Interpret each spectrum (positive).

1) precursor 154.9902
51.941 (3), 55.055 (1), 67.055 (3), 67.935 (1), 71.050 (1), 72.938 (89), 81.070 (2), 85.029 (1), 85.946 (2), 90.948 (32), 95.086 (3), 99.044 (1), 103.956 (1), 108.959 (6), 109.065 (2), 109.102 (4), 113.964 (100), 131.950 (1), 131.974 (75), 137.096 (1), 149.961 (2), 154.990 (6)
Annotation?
Likely inorganic or metal-containing ion. Observed at 6.0 min.

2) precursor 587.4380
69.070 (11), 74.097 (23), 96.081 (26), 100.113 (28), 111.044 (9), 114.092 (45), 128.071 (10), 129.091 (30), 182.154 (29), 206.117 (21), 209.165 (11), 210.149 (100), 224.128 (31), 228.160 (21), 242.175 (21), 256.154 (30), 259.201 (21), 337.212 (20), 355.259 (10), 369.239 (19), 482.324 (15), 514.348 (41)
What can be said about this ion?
Likely formula C30H55N3O7 ([M+NH4]+, ion C30H59N4O7+). Observed at 6.1 min.
Assigned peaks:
- 482.324 C27H46O7+•
- 369.239 C19H33N2O5+
- 259.201 C13H27N2O3+
- 256.154 C13H22NO4+
- 242.175 C13H24NO3+
- 228.160 C12H22NO3+
- 224.128 C12H18NO3+
- 210.149 C12H20NO2+
- 209.165 C12H21N2O+
- 206.117 C12H16NO2+
- 182.154 C11H20NO+
- 129.091 C7H13O2+
- 128.071 C6H10NO2+
- 114.092 C6H12NO+
- 111.044 C6H7O2+
- 100.113 C6H14N+
- 96.081 C6H10N+
- 74.097 C4H12N+
- 69.070 C5H9+

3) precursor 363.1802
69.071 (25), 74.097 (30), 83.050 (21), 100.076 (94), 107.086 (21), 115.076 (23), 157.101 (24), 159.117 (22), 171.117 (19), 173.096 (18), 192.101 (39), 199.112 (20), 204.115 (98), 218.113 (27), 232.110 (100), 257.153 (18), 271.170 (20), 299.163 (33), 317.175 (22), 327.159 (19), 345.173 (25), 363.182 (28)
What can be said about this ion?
Likely formula C20H26O6 ([M+H]+, ion C20H27O6+). Observed at 6.1 min.
Assigned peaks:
- 363.182 precursor
- 317.175 C19H25O4+ (CH2O2 lost)
- 271.170 C18H23O2+ (C2H4O4 lost)
- 232.110 C14H16O3+•
- 204.115 C13H16O2+•
- 199.112 C14H15O+ (C6H12O5 lost)
- 173.096 C12H13O+ (C8H14O5 lost)
- 171.117 C13H15+ (C7H12O6 lost)
- 159.117 C12H15+
- 157.101 C12H13+
- 115.076 C6H11O2+
- 107.086 C8H11+
- 83.050 C5H7O+
- 69.071 C5H9+

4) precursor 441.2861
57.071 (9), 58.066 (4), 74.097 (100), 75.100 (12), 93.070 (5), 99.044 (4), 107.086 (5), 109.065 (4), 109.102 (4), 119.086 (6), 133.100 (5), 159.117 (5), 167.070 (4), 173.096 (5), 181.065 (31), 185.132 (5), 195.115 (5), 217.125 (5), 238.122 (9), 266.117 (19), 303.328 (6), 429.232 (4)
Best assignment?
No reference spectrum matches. Candidate ion formulas, none certain: C25H37N4O3+ (64% of fragment height). Fragments with one fitting formula: 119.086 C9H11+, 93.070 C7H9+, 74.097 C4H12N+. Observed at 6.1 min.

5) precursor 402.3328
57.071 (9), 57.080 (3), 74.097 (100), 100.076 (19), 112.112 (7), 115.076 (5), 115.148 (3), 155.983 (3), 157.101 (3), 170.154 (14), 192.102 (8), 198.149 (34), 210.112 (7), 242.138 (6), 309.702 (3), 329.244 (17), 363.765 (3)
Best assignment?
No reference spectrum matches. Candidate ion formulas, none certain: C21H44N3O4+ (60% of fragment height). Fragments with one fitting formula: 170.154 C10H20NO+, 112.112 C7H14N+, 100.076 C5H10NO+, 74.097 C4H12N+. Observed at 6.1 min.

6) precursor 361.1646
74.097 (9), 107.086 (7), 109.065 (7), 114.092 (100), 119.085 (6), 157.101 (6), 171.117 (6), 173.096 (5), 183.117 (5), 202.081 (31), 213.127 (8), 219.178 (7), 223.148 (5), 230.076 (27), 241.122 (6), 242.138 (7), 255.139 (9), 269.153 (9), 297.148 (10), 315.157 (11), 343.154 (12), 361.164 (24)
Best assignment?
Likely formula C20H24O6 ([M+H]+, ion C20H25O6+). Much of the strong signal is not assigned to this ion. Observed at 6.1 min.

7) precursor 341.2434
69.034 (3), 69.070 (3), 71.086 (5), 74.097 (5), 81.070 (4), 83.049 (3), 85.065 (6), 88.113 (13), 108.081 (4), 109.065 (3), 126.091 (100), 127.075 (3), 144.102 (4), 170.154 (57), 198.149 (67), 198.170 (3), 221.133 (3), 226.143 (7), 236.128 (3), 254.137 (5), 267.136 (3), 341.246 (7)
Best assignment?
Likely formula C18H32N2O4 ([M+H]+, ion C18H33N2O4+). Observed at 6.1 min.
Assigned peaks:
- 341.246 precursor
- 198.149 C11H20NO2+ (C7H13NO2 lost)
- 170.154 C10H20NO+ (C8H13NO3 lost)
- 126.091 C7H12NO+
- 108.081 C7H10N+
- 88.113 C5H14N+
- 85.065 C5H9O+
- 81.070 C6H9+
- 74.097 C4H12N+
- 71.086 C5H11+

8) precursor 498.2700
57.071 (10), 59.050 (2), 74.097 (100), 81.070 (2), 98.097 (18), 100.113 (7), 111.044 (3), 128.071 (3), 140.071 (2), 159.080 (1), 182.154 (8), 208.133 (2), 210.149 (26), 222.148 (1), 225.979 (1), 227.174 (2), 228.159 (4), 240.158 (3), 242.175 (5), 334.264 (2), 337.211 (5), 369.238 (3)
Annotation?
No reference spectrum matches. No formula scored well. Fragments with one fitting formula: 100.113 C6H14N+, 98.097 C6H12N+, 74.097 C4H12N+. Observed at 6.1 min.

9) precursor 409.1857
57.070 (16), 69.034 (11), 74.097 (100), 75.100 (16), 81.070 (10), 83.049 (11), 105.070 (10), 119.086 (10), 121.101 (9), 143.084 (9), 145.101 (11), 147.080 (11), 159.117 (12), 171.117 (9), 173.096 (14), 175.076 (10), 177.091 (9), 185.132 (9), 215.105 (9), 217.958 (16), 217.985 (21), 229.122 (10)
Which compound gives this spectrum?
Tentative composition C21H29O8+. Observed at 6.1 min.
Assigned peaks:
- 229.122 C15H17O2+ (C6H12O6 lost)
- 185.132 C14H17+
- 177.091 C11H13O2+
- 175.076 C11H11O2+
- 173.096 C12H13O+
- 171.117 C13H15+
- 159.117 C12H15+
- 147.080 C10H11O+
- 145.101 C11H13+
- 121.101 C9H13+
- 119.086 C9H11+
- 105.070 C8H9+
- 83.049 C5H7O+
- 81.070 C6H9+
- 69.034 C4H5O+
- 57.070 C4H9+

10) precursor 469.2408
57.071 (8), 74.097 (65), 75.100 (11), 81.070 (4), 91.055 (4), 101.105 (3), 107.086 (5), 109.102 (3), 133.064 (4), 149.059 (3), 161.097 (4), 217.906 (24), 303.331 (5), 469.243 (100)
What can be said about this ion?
Tentative composition C22H38NaO9+. This ion alone may not settle the call. Observed at 6.1 min.

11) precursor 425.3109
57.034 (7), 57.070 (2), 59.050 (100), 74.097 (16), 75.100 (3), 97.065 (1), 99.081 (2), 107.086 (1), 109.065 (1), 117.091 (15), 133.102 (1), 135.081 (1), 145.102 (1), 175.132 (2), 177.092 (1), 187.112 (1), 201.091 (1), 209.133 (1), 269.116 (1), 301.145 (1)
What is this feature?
[M+H]+ of C21H44O8; a weak lead is CC(O)COCC(C)OCC(C)OCC(C)OCC(C)OCC(C)OCC(C)O or something close to it. Observed at 6.2 min.
Possible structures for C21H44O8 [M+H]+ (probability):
- 0.30 PPG (7), CC(O)COC(C)COC(C)COC(C)COC(C)COC(C)COC(C)CO
- 0.04 CC(O)COCC(C)OCC(C)OCC(C)OCC(C)OCC(C)OCC(C)O
- 0.66 something else
Assigned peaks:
- 117.091 C6H13O2+
- 59.050 C3H7O+
- 57.034 C3H5O+

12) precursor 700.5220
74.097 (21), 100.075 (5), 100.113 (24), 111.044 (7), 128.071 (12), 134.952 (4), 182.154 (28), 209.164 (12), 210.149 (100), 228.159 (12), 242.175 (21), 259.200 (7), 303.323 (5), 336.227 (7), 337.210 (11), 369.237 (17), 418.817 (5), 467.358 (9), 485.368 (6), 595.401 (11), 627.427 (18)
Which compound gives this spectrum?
Tentative composition C36H70N5O8+. This scan alone may not settle the call. Observed at 6.2 min.
Assigned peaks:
- 467.358 C24H51O8+
- 337.210 C13H29N4O6+
- 228.159 C12H22NO3+
- 210.149 C12H20NO2+
- 209.164 C10H19N5+•
- 182.154 C11H20NO+
- 128.071 C6H10NO2+
- 111.044 C6H7O2+
- 100.113 C6H14N+
- 74.097 C4H12N+

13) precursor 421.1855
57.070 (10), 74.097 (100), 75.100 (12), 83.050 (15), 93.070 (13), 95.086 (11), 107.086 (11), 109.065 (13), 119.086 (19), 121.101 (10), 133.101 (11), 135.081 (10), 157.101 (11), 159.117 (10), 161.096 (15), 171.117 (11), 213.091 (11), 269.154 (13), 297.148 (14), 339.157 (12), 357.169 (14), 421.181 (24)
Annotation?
Tentative composition C22H29O8+. Observed at 6.2 min.
Assigned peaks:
- 269.154 C18H21O2+ (C4H8O6 lost)
- 213.091 C14H13O2+
- 171.117 C13H15+
- 161.096 C11H13O+
- 159.117 C12H15+
- 157.101 C12H13+
- 135.081 C9H11O+
- 133.101 C10H13+
- 121.101 C9H13+
- 119.086 C9H11+
- 109.065 C7H9O+
- 107.086 C8H11+
- 95.086 C7H11+
- 93.070 C7H9+
- 83.050 C5H7O+
- 57.070 C4H9+

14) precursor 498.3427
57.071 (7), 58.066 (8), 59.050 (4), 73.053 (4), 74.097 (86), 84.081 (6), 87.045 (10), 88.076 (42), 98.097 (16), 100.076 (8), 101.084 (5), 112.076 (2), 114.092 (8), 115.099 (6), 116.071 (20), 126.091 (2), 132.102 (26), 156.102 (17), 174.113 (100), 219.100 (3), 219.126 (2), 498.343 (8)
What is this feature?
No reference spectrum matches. Candidate ion formulas, none certain: C27H48NO7+ (85% of fragment height). Under C27H48NO7+: fragment formulas: 174.113 C8H16NO3+, 156.102 C8H14NO2+, 132.102 C6H14NO2+, 116.071 C5H10NO2+, 114.092 C6H12NO+, 100.076 C5H10NO+, 98.097 C6H12N+, 88.076 C4H10NO+, 87.045 C4H7O2+, 84.081 C5H10N+, 74.097 C4H12N+, 58.066 C3H8N+, 57.071 C4H9+. Observed at 6.3 min.

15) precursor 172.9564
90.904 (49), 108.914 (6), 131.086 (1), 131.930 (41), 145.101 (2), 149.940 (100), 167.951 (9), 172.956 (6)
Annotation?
Likely inorganic or metal-containing ion. Observed at 6.3 min.

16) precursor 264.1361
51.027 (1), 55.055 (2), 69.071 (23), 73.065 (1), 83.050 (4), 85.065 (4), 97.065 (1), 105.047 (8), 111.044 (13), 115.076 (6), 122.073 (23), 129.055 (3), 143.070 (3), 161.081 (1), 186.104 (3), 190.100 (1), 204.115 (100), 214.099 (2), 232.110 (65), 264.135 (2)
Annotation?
Tentative composition C12H23ClNO3+. Observed at 6.3 min.
Assigned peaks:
- 264.135 precursor
- 232.110 C11H19ClNO2+ (CH4O lost)
- 204.115 C10H19ClNO+ (C2H4O2 lost)
- 122.073 C5H13ClN+ (C7H10O3 lost)
- 115.076 C6H11O2+ (C6H12ClNO lost)
- 111.044 C6H7O2+ (C6H16ClNO lost)
- 105.047 C5H10Cl+ (C7H13NO3 lost)
- 85.065 C5H9O+ (C7H14ClNO2 lost)
- 69.071 C5H9+ (C7H14ClNO3 lost)

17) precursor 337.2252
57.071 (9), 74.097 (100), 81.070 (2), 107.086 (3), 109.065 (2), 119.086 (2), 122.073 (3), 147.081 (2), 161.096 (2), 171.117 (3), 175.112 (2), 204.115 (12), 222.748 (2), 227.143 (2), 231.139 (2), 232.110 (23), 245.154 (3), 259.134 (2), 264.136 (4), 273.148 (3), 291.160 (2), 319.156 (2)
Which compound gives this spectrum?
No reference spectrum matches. No formula scored well. Fragments with one fitting formula: 74.097 C4H12N+, 57.071 C4H9+. Observed at 6.4 min.

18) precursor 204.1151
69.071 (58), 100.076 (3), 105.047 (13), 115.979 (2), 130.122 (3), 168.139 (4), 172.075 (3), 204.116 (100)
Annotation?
Tentative composition C10H19ClNO+. Observed at 6.4 min.
Assigned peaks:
- 204.116 precursor
- 168.139 C10H18NO+ (HCl lost)
- 105.047 C5H10Cl+ (C5H9NO lost)
- 100.076 C5H10NO+ (C5H9Cl lost)
- 69.071 C5H9+ (C5H10ClNO lost)

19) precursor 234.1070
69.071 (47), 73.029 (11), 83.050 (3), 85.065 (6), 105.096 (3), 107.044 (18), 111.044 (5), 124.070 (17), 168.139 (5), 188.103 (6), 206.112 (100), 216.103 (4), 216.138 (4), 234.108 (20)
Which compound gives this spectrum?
Tentative composition C11H19ClNO2+. The selected precursor is its M+2 isotope peak. Observed at 6.4 min.

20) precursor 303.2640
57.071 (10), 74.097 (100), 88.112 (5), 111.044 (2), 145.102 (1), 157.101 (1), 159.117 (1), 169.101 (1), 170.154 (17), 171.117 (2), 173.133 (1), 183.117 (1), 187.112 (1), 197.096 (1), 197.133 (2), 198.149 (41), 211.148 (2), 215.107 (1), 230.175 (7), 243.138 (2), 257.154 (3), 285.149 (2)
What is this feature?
Tentative composition C16H35N2O3+. This ion alone may not settle the call. Observed at 6.4 min.
Assigned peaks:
- 230.175 C12H24NO3+ (C4H11N lost)
- 170.154 C10H20NO+ (C6H15NO2 lost)
- 88.112 C5H14N+
- 74.097 C4H12N+
- 57.071 C4H9+

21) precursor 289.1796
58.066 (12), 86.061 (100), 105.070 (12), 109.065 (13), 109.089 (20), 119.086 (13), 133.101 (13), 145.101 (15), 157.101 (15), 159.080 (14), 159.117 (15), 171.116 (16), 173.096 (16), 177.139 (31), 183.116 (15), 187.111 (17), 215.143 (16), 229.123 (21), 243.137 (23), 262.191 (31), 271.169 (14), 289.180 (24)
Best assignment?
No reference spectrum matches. No formula scored well. Mass differences fit H2O to 271.169, C2H6O to 243.137. Fragments with one fitting formula: 119.086 C9H11+, 109.065 C7H9O+, 105.070 C8H9+, 86.061 C4H8NO+, 58.066 C3H8N+. Observed at 6.4 min.

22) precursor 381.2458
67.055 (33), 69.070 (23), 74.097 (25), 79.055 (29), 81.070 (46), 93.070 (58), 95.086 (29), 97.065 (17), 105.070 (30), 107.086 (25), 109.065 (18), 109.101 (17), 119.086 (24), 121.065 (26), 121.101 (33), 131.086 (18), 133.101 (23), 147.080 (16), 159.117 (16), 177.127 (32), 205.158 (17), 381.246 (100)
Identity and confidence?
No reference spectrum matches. No formula scored well. Fragments with one fitting formula: 159.117 C12H15+, 133.101 C10H13+, 131.086 C10H11+, 121.101 C9H13+, 121.065 C8H9O+, 119.086 C9H11+, 109.101 C8H13+, 109.065 C7H9O+, 107.086 C8H11+, 105.070 C8H9+, 97.065 C6H9O+, 95.086 C7H11+, 93.070 C7H9+, 81.070 C6H9+, 79.055 C6H7+, 74.097 C4H12N+, 69.070 C5H9+. Observed at 6.4 min.

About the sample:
Source given for the study: environmental samples
MS platform: Q Exactive
Preparation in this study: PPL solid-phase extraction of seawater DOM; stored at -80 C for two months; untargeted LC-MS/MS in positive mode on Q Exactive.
Run details: method: LC-MS/MS positive mode, Q Exactive; material: seawater dissolved organic matter (PPL extract); setting: shipboard incubation experiment
Project: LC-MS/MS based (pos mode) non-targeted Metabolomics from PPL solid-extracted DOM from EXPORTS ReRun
